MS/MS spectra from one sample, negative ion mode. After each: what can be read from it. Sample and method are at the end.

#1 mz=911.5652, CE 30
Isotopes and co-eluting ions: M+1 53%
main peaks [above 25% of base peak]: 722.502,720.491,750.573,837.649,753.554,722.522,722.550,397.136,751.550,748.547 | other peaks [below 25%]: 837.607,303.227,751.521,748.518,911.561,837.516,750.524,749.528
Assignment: Best ion formula, uncertain: C49H84O13P-. Confidence 0.56. tR 135 s.
Annotated peaks: 911.561: precursor; 748.547: C44H76O9-•; 722.502: C41H70O10-•

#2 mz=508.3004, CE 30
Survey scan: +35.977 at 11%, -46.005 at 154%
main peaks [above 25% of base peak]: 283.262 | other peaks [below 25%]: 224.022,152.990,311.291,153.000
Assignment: Ion formula C24H47NO8P-; adduct and structure open. Class: Glycerophospholipids. This scan alone may not settle the call. Confidence 0.95. tR 136 s.
Annotated peaks: 283.262: C18H35O2-

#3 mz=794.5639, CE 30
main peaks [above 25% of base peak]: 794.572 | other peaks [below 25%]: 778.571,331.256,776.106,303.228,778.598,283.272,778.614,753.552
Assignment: Best ion formula, uncertain: C45H81NO8P-. This scan alone may not settle the call. tR 136 s.

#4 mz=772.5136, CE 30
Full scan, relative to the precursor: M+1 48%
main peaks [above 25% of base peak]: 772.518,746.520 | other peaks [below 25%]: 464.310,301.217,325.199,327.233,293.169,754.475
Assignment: Best ion formula, uncertain: C41H75NO10P-. tR 136 s.

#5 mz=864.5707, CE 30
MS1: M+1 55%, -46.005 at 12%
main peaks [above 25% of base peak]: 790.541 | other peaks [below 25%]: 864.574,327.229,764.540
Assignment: Best ion formula, uncertain: C46H84NNaO10P-. This ion alone may not settle the call. Confidence 0.86. tR 136 s.

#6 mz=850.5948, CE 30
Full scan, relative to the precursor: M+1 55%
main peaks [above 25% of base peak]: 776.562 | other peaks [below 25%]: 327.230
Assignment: Likely the lipid PC O-38:6 (C46H82NO7P, [M+CH3COO]-). This scan alone may not settle the call. Confidence 0.84. tR 138 s.

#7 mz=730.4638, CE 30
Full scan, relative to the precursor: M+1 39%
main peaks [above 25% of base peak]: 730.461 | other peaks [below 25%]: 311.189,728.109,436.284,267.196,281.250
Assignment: Best ion formula, uncertain: C38H69NO10P-. Confidence 0.50. tR 138 s.
Annotated peaks: 730.461: precursor; 436.284: C21H43NO6P-; 281.250: C18H33O2-; 267.196: C16H27O3-

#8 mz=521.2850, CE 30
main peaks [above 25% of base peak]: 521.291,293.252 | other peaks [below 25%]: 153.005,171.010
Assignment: Best ion formula, uncertain: C25H46O9P-. This scan alone may not settle the call. tR 139 s.

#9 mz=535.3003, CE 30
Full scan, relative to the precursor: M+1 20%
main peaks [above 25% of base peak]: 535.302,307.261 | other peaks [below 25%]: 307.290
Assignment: Best ion formula, uncertain: C26H48O9P-. This scan alone may not settle the call. tR 139 s.

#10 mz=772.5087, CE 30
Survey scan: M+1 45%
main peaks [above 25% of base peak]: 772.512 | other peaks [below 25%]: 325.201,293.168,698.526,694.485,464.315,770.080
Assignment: [M-H]- of C41H76NO10P; a weak lead is CCCCCCCCCCCCCCCCC=COCC(COP(=O)(O)OCCN)OC(=O)CC=CCC1C(O)CC(O)C1C=CC(O)CCCCC or something close to it. Class: Glycerophospholipids. Confidence 0.51. tR 140 s.
Ranked candidates for C41H76NO10P [M-H]-: CCCCCCCCCCCCCCCCC=COCC(COP(=O)(O)OCCN)OC(=O)CC=CCC1C(O)CC(O)C1C=CC(O)CCCCC 0.39; CCCCCCCCCCCCCCCCC=COC(COC(=O)CC=CCC1C(O)CC(O)C1C=CC(O)CCCCC)COP(=O)(O)OCCN 0.27; something else 0.34
Annotated peaks: 772.512: precursor; 464.315: C23H47NO6P-; 325.201: C18H29O5-

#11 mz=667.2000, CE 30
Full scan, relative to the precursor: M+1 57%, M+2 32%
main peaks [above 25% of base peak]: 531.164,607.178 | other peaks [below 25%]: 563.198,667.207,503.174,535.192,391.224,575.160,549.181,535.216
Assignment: Best ion formula, uncertain: C34H35O14-. Confidence 0.57. tR 141 s.
Annotated peaks: 667.207: precursor; 607.178: C32H31O12- (loss of C2H4O2); 531.164: C30H27O9-

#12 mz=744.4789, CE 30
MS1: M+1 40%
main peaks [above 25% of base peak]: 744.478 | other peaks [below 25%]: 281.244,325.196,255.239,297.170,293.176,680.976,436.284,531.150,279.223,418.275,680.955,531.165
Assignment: Best ion formula, uncertain: C39H71NO10P-. Confidence 0.67. tR 141 s.
Ranked candidates for C39H72NO10P [M-H]-: CCCCCCCCCCCCCCC=COCC(COP(=O)(O)OCCN)OC(=O)CC=CCC1C(O)CC(O)C1C=CC(O)CCCCC 0.17; CCCCCCCCCCCCCCC=COC(COC(=O)CC=CCC1C(O)CC(O)C1C=CC(O)CCCCC)COP(=O)(O)OCCN 0.08; something else 0.75
Annotated peaks: 744.478: precursor; 436.284: C21H43NO6P-; 418.275: C21H41NO5P-; 297.170: C16H25O5-; 293.176: C17H25O4-

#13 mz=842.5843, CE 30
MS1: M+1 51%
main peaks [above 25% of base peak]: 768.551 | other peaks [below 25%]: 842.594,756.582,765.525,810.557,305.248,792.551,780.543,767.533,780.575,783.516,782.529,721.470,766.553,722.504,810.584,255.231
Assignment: Likely formula C44H82NO8P ([M+CH3COO]-, ion C46H85NO10P-). Class: Glycerophospholipids. Confidence 0.88. tR 141 s.
Annotated peaks: 842.594: precursor; 768.551: C43H79NO8P- (loss of C3H6O2); 756.582: C46H78NO7- (loss of H7O3P)

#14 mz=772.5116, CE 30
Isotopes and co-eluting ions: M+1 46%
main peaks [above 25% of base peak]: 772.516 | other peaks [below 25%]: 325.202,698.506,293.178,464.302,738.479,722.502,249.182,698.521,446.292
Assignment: Best ion formula, uncertain: C41H75NO10P-. This scan alone may not settle the call. Confidence 0.70. tR 141 s.
Annotated peaks: 772.516: precursor; 738.479: C41H71O9P-•; 722.502: C37H73NO10P- (loss of C4H2); 464.302: C26H42NO6-; 446.292: C26H40NO5-; 325.202: C18H29O5-

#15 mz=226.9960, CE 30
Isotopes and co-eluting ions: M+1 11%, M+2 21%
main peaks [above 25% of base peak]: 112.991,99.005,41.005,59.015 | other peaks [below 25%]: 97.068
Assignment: Best ion formula, uncertain: C6H8ClO7-. This ion alone may not settle the call. Much of the strong signal is not assigned to this ion. tR 142 s.

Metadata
Species named by the depositors: Galaxea fascicularis, Clavularia inflata
Acquired on: ABI Sciex 6600 TripleTOF
Material: whole coral holobiont
Time: 72 h
Treatment: control (27 °C)
Method: HILIC, negative mode
Sample: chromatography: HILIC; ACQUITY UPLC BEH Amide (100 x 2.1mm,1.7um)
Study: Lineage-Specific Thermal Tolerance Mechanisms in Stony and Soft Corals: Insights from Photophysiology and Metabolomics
